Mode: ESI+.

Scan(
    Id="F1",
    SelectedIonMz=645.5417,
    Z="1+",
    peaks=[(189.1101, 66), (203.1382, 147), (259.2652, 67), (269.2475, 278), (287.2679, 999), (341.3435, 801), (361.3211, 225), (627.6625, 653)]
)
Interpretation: Best ion formula, uncertain: C41H73O5+. This scan alone may not settle the call. Much of the strong signal is not assigned to this ion. Retention time: 61.8 min.

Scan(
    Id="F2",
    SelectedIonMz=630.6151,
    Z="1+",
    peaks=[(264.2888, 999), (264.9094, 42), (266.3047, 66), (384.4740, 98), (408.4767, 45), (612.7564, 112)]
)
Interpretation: Ion formula C42H80NO2+; adduct and structure open. This scan alone may not settle the call. Much of the strong signal is not assigned to this ion. Retention time: 63.0 min.

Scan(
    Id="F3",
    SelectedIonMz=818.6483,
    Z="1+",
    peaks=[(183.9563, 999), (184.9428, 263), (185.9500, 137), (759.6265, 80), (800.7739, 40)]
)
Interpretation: Ion formula C47H89NNaO8+; adduct and structure open. Another ion of the same compound would help confirm this. Much of the strong signal is not assigned to this ion. Retention time: 61.7 min.

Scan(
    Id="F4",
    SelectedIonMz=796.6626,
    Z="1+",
    peaks=[(264.2554, 45), (604.6644, 59), (616.6776, 999, "C43H86N+"), (618.6711, 106), (634.6483, 421, "C42H84NO2+"), (737.6321, 545), (753.5657, 52)]
)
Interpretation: Ion C47H90NO8+, likely [M+H]+ of C47H89NO8; structure open. This scan alone may not settle the call. Estimated probability 0.92. Retention time: 61.7 min.

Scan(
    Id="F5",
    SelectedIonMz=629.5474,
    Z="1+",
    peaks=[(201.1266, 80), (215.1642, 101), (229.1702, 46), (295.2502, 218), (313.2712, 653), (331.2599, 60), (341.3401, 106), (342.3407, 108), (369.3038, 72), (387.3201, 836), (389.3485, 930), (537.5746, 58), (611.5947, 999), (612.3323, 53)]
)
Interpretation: Ion formula C41H73O4+; adduct and structure open. This scan alone may not settle the call. Much of the strong signal is not assigned to this ion. Retention time: 61.9 min.

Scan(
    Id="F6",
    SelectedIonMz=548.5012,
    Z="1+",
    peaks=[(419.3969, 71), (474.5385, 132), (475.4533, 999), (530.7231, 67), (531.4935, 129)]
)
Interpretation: Ion formula C35H66NO3+; adduct and structure open. This scan alone may not settle the call. Retention time: 62.3 min.

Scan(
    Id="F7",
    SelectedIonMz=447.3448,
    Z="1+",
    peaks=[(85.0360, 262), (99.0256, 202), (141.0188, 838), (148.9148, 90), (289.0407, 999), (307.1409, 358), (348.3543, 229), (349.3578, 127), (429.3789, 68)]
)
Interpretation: Best ion formula, uncertain: C28H47O4+. Much of the strong signal is not assigned to this ion. Retention time: 63.0 min.

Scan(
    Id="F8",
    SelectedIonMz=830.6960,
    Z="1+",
    peaks=[(184.0010, 142, "C3H7NO6P+"), (442.3668, 71, "C29H48NO2+"), (631.7036, 44), (645.7346, 44), (689.7094, 163), (707.7360, 62), (787.6578, 999, "C46H92O7P+"), (812.7891, 243)]
)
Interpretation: Ion C48H97NO7P+, likely [M+H]+ of C48H96NO7P; structure open. Class: Glycerophospholipids. This scan alone may not settle the call. Estimated probability 0.87. Retention time: 62.7 min.

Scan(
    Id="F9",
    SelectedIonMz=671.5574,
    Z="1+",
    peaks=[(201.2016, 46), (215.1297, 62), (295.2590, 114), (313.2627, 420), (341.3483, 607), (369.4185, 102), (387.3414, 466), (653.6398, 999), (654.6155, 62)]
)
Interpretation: Best ion formula, uncertain: C43H75O5+. This scan alone may not settle the call. Much of the strong signal is not assigned to this ion. Retention time: 62.1 min.

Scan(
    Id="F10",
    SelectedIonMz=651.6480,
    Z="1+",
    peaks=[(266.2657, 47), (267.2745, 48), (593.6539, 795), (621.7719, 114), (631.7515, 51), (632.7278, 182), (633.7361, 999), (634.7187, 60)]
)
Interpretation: Reads as inorganic or metal-containing ion. Estimated probability 0.65. Retention time: 62.9 min.

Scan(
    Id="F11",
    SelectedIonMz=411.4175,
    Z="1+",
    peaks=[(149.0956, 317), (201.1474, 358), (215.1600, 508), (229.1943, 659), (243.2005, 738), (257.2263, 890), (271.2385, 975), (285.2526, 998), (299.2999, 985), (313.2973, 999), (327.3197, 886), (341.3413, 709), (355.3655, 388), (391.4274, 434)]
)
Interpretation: Best ion formula, uncertain: C27H55O2+. This scan alone may not settle the call. Much of the strong signal is not assigned to this ion. Retention time: 62.7 min.

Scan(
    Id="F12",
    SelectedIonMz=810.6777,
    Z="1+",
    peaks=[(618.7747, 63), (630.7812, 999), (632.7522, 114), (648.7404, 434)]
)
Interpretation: Ion formula C48H92NO8+; adduct and structure open. This scan alone may not settle the call. Much of the strong signal is not assigned to this ion. Retention time: 62.7 min.

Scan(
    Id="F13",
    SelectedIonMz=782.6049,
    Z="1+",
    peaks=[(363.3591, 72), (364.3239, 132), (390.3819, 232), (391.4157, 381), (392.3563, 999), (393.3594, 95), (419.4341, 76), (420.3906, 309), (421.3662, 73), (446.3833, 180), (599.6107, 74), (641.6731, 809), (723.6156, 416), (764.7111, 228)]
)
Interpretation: Best ion formula, uncertain: C45H85NO7P+. This scan alone may not settle the call. Retention time: 61.9 min.

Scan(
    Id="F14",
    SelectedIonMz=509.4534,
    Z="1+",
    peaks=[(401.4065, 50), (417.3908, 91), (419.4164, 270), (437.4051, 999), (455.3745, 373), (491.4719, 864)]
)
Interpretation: Best ion formula, uncertain: C32H61O4+. This scan alone may not settle the call. Much of the strong signal is not assigned to this ion. Retention time: 62.3 min.

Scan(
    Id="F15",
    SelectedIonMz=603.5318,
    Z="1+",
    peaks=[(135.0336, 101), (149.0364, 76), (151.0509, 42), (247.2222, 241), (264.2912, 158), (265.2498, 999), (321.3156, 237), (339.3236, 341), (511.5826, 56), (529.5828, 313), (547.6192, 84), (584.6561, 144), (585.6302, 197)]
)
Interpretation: Best ion formula, uncertain: C39H71O4+. Retention time: 61.7 min.

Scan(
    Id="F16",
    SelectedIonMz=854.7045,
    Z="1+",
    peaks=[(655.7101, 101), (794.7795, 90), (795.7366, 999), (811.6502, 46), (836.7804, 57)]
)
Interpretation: Best ion formula, uncertain: C50H96NO9+. Another ion of the same compound would help confirm this. Much of the strong signal is not assigned to this ion. Retention time: 62.7 min.

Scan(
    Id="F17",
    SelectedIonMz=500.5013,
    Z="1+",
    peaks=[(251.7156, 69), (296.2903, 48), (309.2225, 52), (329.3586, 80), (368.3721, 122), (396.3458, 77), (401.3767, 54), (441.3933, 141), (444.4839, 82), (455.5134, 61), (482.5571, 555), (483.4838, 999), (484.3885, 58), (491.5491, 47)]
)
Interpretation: Best ion formula, uncertain: C31H66NO3+. This scan alone may not settle the call. Much of the strong signal is not assigned to this ion. Retention time: 62.7 min.

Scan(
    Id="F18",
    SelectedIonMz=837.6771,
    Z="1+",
    peaks=[(146.9818, 997, "C2H5NaO4P+"), (184.0732, 136), (632.6333, 202), (633.5726, 68), (633.6471, 58), (654.6148, 999), (655.6223, 312), (778.6078, 138, "C44H86NNaO6P+"), (779.6158, 45)]
)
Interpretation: Ion formula C47H95N2NaO6P+; adduct and structure open. Estimated probability 0.96. Retention time: 61.8 min.

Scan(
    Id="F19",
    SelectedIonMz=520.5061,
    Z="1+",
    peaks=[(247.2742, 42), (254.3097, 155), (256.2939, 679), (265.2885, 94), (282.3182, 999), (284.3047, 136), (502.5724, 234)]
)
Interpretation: Ion formula C34H66NO2+; adduct and structure open. This scan alone may not settle the call. Retention time: 62.6 min.

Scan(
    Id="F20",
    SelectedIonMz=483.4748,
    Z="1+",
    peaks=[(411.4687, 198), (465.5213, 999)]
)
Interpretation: Best ion formula, uncertain: C31H63O3+. This scan alone may not settle the call. Much of the strong signal is not assigned to this ion. Retention time: 62.7 min.

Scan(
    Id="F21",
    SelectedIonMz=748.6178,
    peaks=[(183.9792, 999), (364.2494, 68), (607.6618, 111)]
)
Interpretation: Formula candidates: C42H87NO7P+ 0.77. Top candidate: [M+H]+ of C42H86NO7P. Retention time: 62.4 min.

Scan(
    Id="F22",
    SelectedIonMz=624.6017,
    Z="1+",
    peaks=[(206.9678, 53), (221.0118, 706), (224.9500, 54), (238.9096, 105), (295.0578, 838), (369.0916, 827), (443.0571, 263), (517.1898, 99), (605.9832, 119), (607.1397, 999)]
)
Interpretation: Reads as siloxane background ion. This scan alone may not settle the call. Estimated probability 0.93. Retention time: 61.9 min.

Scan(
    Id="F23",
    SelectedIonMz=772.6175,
    peaks=[(184.0365, 999, "C4H11NO5P+"), (504.4278, 61), (631.6970, 559), (712.6622, 113), (713.6603, 50), (754.8102, 46)]
)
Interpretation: Best ion formula, uncertain: C44H87NO7P+. Class: Glycerophospholipids. Estimated probability 0.70. Retention time: 62.8 min.

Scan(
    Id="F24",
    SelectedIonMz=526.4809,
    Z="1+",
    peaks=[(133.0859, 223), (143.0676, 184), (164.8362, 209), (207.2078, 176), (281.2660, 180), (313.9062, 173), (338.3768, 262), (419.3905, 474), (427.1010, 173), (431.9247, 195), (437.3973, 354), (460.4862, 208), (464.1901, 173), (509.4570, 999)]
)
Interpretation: Ion formula C32H64NO4+; adduct and structure open. Retention time: 62.3 min.

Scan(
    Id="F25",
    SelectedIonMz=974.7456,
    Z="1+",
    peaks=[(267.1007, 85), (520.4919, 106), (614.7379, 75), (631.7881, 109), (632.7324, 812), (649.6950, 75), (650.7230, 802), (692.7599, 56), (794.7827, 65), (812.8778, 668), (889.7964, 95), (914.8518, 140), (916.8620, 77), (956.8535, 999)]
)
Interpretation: Best ion formula, uncertain: C54H104NO13+. This scan alone may not settle the call. Retention time: 62.5 min.

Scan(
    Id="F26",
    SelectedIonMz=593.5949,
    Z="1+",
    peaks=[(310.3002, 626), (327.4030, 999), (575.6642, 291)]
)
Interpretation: Best ion formula, uncertain: C38H77N2O2+. This scan alone may not settle the call. Much of the strong signal is not assigned to this ion. Retention time: 62.8 min.

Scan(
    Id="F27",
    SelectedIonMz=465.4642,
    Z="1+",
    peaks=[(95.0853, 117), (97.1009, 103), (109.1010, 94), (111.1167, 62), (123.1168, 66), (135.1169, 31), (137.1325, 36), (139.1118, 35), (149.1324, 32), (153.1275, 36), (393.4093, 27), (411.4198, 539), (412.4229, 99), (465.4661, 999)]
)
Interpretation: Formula candidates: C31H61O2+ 0.87. If C31H61O2+: fragment formulas: 411.4198 C27H55O2+, 393.4093 C27H53O+, 153.1275 C10H17O+, 149.1324 C11H17+, 139.1118 C9H15O+, 137.1325 C10H17+, 135.1169 C10H15+, 123.1168 C9H15+, 111.1167 C8H15+, 109.1010 C8H13+, 97.1009 C7H13+, 95.0853 C7H11+. Retention time: 62.6 min.

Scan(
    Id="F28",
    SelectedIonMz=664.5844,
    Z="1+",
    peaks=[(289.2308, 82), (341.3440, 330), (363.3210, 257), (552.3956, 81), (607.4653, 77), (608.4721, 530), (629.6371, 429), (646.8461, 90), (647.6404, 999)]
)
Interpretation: Reads as inorganic or metal-containing ion. Estimated probability 0.80. Retention time: 62.7 min.

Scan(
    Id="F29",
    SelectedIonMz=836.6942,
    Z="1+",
    peaks=[(146.9818, 42), (184.0733, 54), (264.2686, 161, "C18H34N+"), (280.2999, 209, "C19H38N+"), (292.2996, 999, "C20H38N+"), (293.3031, 103), (310.3102, 101, "C20H40NO+"), (654.6151, 45)]
)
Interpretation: A weak lead: HexCer 44:3;O2, C50H93NO8, [M+H]+. Estimated probability 0.64. Retention time: 62.7 min.

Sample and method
Sample origin: Homo sapiens
MS platform: LTQ Orbitrap Velos
This injection: method: lipidomics, positive mode; material: Calu-3 2B4 cells; treatment: MERS-CoV delta4b mutant infection; time: 3 hours
Title: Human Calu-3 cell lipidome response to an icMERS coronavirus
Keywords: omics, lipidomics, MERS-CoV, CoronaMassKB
